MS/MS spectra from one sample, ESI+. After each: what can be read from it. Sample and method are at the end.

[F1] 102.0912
56.9650 | 4
57.0336 | 2
57.0701 | 46 C4H9+ loss of CH3NO
58.0653 | 1
58.0733 | 1
60.0445 | 2
60.0556 | 1
67.0542 | 3 C5H7+ loss of H2O + NH3
73.0521 | 3
79.0177 | 2
84.0806 | 16 C5H10N+ loss of H2O
85.0282 | 67
85.0646 | 7 C5H9O+ loss of NH3
86.0312 | 2
88.0230 | 2
102.0911 | 100 C5H12NO+ (precursor)
Assignment: Composition C5H12NO+; not identified further. (p = 1.00). It comes off at 2.9 min.

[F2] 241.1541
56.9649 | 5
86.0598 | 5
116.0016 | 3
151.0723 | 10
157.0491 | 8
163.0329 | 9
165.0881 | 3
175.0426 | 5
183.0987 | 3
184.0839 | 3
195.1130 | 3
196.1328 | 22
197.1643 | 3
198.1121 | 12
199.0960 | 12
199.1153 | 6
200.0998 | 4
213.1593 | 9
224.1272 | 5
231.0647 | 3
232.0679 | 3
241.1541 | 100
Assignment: Ion formula probably C12H21N2O3+. It comes off at 2.9 min.

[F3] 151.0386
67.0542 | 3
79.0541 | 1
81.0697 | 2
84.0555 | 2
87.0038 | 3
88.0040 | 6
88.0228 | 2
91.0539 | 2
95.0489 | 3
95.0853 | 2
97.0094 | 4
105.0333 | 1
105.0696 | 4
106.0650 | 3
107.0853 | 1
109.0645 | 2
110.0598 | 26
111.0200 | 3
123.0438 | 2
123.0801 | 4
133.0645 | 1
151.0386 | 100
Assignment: Composition C8H7O3+; not identified further. This ion alone may not settle the call. It comes off at 2.8 min.

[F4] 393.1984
57.0702 | 2
71.0854 | 2
106.0260 | 1
107.0101 | 14 C4H4NaO2+
116.1066 | 2
124.0731 | 35 C5H11NNaO+
125.0208 | 4 C4H6NaO3+
125.0764 | 1
149.0231 | 12 C8H5O3+
150.0264 | 7
151.0722 | 1
167.0337 | 1
208.0940 | 100 C9H15NNaO3+
209.0976 | 5
249.1212 | 1
258.0752 | 2
282.0132 | 1
327.1508 | 1
356.1459 | 1
375.1407 | 1
Assignment: Ion formula probably C18H30N2NaO6+. (p = 0.88). It comes off at 2.8 min.

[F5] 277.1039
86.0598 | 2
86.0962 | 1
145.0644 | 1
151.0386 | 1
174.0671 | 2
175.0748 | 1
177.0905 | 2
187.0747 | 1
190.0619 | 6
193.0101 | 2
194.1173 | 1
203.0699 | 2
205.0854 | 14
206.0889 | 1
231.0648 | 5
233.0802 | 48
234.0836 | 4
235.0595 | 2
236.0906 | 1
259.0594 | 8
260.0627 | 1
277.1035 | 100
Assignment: Ion formula probably C13H18NaO5+. It comes off at 2.9 min.

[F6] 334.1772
80.0259 | 3
81.0697 | 4 C6H9+
115.0387 | 4
120.0572 | 100 C5H11ClN+
121.0601 | 2
123.1165 | 17 C9H15+
133.0493 | 1
146.0727 | 3
153.0879 | 2
165.0880 | 2
202.1353 | 1
225.0201 | 2
236.0885 | 1
243.0307 | 1
293.0572 | 1
294.0414 | 4
294.0923 | 1
334.1767 | 21 C16H29ClNO4+ (precursor)
Assignment: C16H29ClNO4+; most likely C16H28ClNO4 as [M+H]+. No structure assigned. (p = 0.77). It comes off at 2.9 min.
Possible structures for C16H28ClNO4 [M+H]+ (probability): CC1(C)CC(OC(=O)CCCC(=O)O)CC(C)(C)N1CCCl (in silico), p=0.14 | not listed, p=0.86

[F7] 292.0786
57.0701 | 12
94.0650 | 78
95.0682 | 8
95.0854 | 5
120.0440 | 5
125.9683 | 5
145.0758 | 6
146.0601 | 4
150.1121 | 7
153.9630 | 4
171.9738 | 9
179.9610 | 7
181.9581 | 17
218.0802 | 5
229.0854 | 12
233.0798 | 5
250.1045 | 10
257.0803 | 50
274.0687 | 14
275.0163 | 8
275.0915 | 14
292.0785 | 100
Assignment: Losses from the precursor: H2O to 274.0687. By mass alone: 150.1121 C6H16NO3+, 145.0758 C9H9N2+, 95.0854 C7H11+, 94.0650 C6H8N+, 57.0701 C4H9+. It comes off at 2.9 min.

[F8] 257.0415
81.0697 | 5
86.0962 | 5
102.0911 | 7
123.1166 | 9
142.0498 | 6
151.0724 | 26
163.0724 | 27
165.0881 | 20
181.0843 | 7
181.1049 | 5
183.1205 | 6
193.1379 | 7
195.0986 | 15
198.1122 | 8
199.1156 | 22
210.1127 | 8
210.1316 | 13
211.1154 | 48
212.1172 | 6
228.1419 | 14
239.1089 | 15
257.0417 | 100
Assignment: Ion formula probably C12H10NaO5+. This ion alone may not settle the call. It comes off at 3.0 min.

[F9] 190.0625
57.0337 | 1 C3H5O+
57.0700 | 6 C4H9+
70.0286 | 1 C3H4NO+
84.0806 | 3 C5H10N+
86.0962 | 2 C5H12N+
93.0697 | 1 C7H9+ loss of CH4ClNO2
98.0234 | 8 C4H4NO2+ loss of C4H9Cl
112.0754 | 2 C6H10NO+ loss of C2H3ClO
116.9735 | 7 C4H2ClO2+ loss of C4H11N
119.9844 | 2 C3H3ClNO2+ loss of C5H10
120.0805 | 4 C8H10N+ loss of H3ClO2
126.0911 | 1 C7H12NO+ loss of CHClO
130.9892 | 7 C5H4ClO2+ loss of C3H9N
131.0853 | 2
134.0000 | 25 C4H5ClNO2+ loss of C4H8
145.0411 | 2 C7H10ClO+ loss of CH3NO
145.1008 | 2
149.0229 | 1
154.0858 | 2 C8H12NO2+ loss of HCl
163.1112 | 1
173.0360 | 4 C8H10ClO2+ loss of NH3
190.0625 | 100 C8H13ClNO2+ (precursor)
Assignment: C8H13ClNO2+; most likely C8H12ClNO2 as [M+H]+. No structure assigned. (p = 0.86). It comes off at 2.9 min.

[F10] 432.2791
87.0439 | 5 C4H7O2+
89.0595 | 100 C4H9O2+
90.0628 | 3
107.0701 | 3
130.0860 | 2
131.0699 | 3
133.0857 | 64 C6H13O3+
134.0889 | 3
177.1118 | 18 C8H17O4+
178.1154 | 1
188.0738 | 1
214.1067 | 3
215.1106 | 2
221.1374 | 3
239.1491 | 1
263.1612 | 2
283.1747 | 2
327.1990 | 2
371.2260 | 2
413.2875 | 3
415.2527 | 16 C18H39O10+ loss of NH3
416.2575 | 2
Assignment: [M+NH4]+ of C18H38O10, probably Nonaethylene glycol, OCCOCCOCCOCCOCCOCCOCCOCCOCCO. (p = 0.88). It comes off at 2.9 min.
Possible structures for C18H38O10 [M+NH4]+ (probability): Nonaethylene glycol, OCCOCCOCCOCCOCCOCCOCCOCCOCCO, p=0.88 | not listed, p=0.12

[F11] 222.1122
58.0653 | 28 C3H8N+
91.0540 | 10 C7H7+
119.0489 | 29 C8H7O+
135.0438 | 9 C8H7O2+ loss of C4H9NO
135.0801 | 6 C9H11O+ loss of C3H5NO2
139.0725 | 7
149.0594 | 11 C9H9O2+ loss of C3H7NO
151.0723 | 31
153.0897 | 6 C9H13O2+ loss of C3H3NO
158.0120 | 14
163.0387 | 11 C9H7O3+ loss of C3H9N
163.0745 | 8 C10H11O2+ loss of C2H5NO
165.0881 | 10
176.0227 | 14
177.0540 | 12 C10H9O3+ loss of C2H7N
178.1222 | 30 C11H16NO+ loss of CO2
180.1013 | 10 C10H14NO2+ loss of C2H2O
181.0853 | 16 C10H13O3+ loss of C2H3N
204.1007 | 7 C12H14NO2+ loss of H2O
205.0481 | 14
205.0841 | 14
222.1114 | 100 C12H16NO3+ (precursor)
Assignment: Ion formula probably C12H16NO3+. (p = 0.81). It comes off at 2.9 min.

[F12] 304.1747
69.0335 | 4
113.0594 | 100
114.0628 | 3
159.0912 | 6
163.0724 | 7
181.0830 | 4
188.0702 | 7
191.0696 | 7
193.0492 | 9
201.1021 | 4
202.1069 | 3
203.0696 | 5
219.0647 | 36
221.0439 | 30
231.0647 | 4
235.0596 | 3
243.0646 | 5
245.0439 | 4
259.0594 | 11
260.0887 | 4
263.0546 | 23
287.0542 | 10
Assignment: [M+NH4]+ of C14H22O6; a weak lead is C=C(C)C(=O)OCCOCCOCCOC(=O)C(=C)C or something close to it. It comes off at 2.9 min.

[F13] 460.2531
81.0697 | 10 C6H9+
84.0806 | 8 C5H10N+
89.0595 | 6 C4H9O2+
95.0854 | 1
99.0438 | 4 C5H7O2+
101.0231 | 4
102.0911 | 9 C5H12NO+
115.0387 | 7 C5H7O3+
123.1165 | 30 C9H15+
124.1199 | 2
133.0856 | 3
145.0492 | 6 C6H9O4+
159.0648 | 23 C7H11O4+
176.0913 | 4 C7H14NO4+
189.0753 | 4
216.1225 | 100 C10H18NO4+
217.1260 | 6
242.1381 | 4 C12H20NO4+
246.1330 | 22 C11H20NO5+
247.1364 | 2
298.2012 | 1
460.2528 | 32 C22H38NO9+ (precursor)
Assignment: Ion formula probably C22H38NO9+. (p = 0.75). It comes off at 3.0 min.

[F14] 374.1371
84.0443 | 3
86.0599 | 34 C4H8NO+
86.0962 | 13 C5H12N+
102.0546 | 2
112.0390 | 12 C5H6NO2+
129.0654 | 2
132.1017 | 7 C6H14NO2+
156.1016 | 27 C8H14NO2+
157.1048 | 2
169.0603 | 3
186.0580 | 13 C8H12NO2S+
188.0736 | 100 C8H14NO2S+
189.0769 | 6
197.1281 | 6 C10H17N2O2+
198.1123 | 2
215.1381 | 7 C10H19N2O3+
228.1222 | 4 C11H18NO4+
229.1001 | 23 C10H17N2O2S+
271.1106 | 37 C12H19N2O3S+
272.1143 | 3
299.1053 | 35 C13H19N2O4S+ loss of C2H5NO2
300.1082 | 3
Assignment: C15H24N3O6S+; most likely C15H23N3O6S as [M+H]+. No structure assigned. (p = 0.83). It comes off at 2.8 min.

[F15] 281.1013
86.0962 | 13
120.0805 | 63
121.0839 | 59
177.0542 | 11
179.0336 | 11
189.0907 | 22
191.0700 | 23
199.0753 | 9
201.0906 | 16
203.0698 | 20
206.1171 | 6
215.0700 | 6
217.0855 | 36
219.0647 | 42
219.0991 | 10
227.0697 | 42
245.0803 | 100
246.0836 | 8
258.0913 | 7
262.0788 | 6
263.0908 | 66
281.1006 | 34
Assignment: Losses from the precursor: H2O to 263.0908, 2 H2O to 245.0803, 3 H2O to 227.0697, CH2O2 + H2O to 217.0855. By mass alone: 120.0805 C8H10N+, 86.0962 C5H12N+. Often a marker: 120.0805 (phenylalanine immonium); isomers are possible. It comes off at 3.0 min.

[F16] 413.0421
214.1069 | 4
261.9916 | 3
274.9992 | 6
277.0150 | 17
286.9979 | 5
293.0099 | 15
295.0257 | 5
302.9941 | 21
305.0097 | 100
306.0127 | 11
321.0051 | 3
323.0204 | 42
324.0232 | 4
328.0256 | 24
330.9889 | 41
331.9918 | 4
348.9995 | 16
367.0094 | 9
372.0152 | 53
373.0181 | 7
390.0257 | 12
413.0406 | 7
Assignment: Reads as iron adduct ion (FeC18H17N2O6+). (p = 0.66). It comes off at 3.0 min.

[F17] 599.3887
81.0697 | 8 C6H9+
84.0806 | 45 C5H10N+
102.0911 | 57 C5H12NO+
115.0387 | 6 C5H7O3+
123.1165 | 36 C9H15+
128.1067 | 7 C7H14NO+
159.0648 | 15 C7H11O4+
166.1586 | 16 C11H20N+
184.1691 | 83 C11H22NO+
185.1725 | 4
202.1069 | 17 C9H16NO4+
216.1225 | 100 C10H18NO4+
217.1259 | 5
227.1383 | 5 C11H19N2O3+
242.1382 | 7 C12H20NO4+
245.1488 | 6 C11H21N2O4+
285.1800 | 13 C14H25N2O4+
298.2004 | 50 C16H28NO4+
302.1953 | 9 C15H28NO5+
385.2684 | 15 C20H37N2O5+
499.3006 | 10 C25H43N2O8+
599.3883 | 91 C31H55N2O9+ (precursor)
Assignment: Ion formula probably C31H55N2O9+. (p = 0.67). It comes off at 2.9 min.

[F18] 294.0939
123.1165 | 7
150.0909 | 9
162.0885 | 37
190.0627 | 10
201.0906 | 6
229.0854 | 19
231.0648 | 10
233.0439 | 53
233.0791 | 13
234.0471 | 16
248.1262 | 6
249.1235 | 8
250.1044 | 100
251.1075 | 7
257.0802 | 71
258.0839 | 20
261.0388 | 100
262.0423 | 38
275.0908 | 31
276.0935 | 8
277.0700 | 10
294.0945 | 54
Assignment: Ion formula probably C12H17NNaO6+. This ion alone may not settle the call. It comes off at 3.0 min.

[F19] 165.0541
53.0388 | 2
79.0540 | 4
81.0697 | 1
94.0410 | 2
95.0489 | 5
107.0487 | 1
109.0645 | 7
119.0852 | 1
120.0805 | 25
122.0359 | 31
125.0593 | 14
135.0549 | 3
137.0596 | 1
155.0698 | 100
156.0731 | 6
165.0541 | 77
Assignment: By mass alone: 125.0593 C7H9O2+, 109.0645 C7H9O+. It comes off at 2.9 min.

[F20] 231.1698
57.0701 | 70 C4H9+
58.0653 | 52 C3H8N+
80.0260 | 21 C5H4O+•
81.0698 | 21 C6H9+
85.0282 | 14 C4H5O2+
85.0646 | 17 C5H9O+
86.0964 | 30 C5H12N+
102.0547 | 100 C4H8NO2+
102.0912 | 37 C5H12NO+
120.0572 | 65 C8H8O+•
120.0804 | 16 C8H10N+
122.0542 | 44
123.1165 | 65 C9H15+
124.1201 | 14
125.0231 | 87 C6H5O3+
175.0751 | 12
186.0563 | 13
186.1124 | 25 C9H16NO3+ loss of C2H7N
187.0611 | 22
191.0689 | 14
191.1054 | 18
203.0685 | 21
Assignment: C11H23N2O3+; most likely C11H19NO3 as [M+NH4]+. No structure assigned. (p = 0.74). It comes off at 2.8 min.

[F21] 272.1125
57.0701 | 2
81.0698 | 2
94.0650 | 3
102.0913 | 2
114.0912 | 2
123.1166 | 2
128.0703 | 11 C6H10NO2+
138.0909 | 4 C8H12NO+
149.1069 | 3
155.0699 | 2
156.0732 | 3
165.0543 | 14 C9H9O3+
165.0881 | 3
166.0576 | 29
167.0591 | 5
168.1016 | 2
184.0965 | 5 C9H14NO3+ loss of C3H4O3
226.1068 | 100 C11H16NO4+ loss of CH2O2
227.1103 | 7
244.1174 | 72 C11H18NO5+ loss of CO
245.1207 | 5
272.1124 | 42 C12H18NO6+ (precursor)
Assignment: C12H18NO6+; most likely C12H17NO6 as [M+H]+. No structure assigned. A better scan would help confirm this. (p = 0.80). It comes off at 2.8 min.

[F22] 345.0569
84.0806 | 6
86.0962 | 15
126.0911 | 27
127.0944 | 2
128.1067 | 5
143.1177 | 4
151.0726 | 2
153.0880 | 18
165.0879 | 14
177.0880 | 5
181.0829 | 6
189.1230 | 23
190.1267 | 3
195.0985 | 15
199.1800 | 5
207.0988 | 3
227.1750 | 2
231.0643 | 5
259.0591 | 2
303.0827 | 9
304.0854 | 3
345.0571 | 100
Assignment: By mass alone: 143.1177 C7H15N2O+, 128.1067 C7H14NO+, 126.0911 C7H12NO+, 86.0962 C5H12N+, 84.0806 C5H10N+. Often a marker: 86.0962 (leucine or isoleucine immonium), 84.0806 (lysine or pipecolate immonium); isomers are possible. It comes off at 3.0 min.

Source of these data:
Organism: Alternaria
Instrument: Q Exactive
Sample: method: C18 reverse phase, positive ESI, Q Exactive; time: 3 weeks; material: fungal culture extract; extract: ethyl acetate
Project: Chemical and Genetic Fungal Diversity
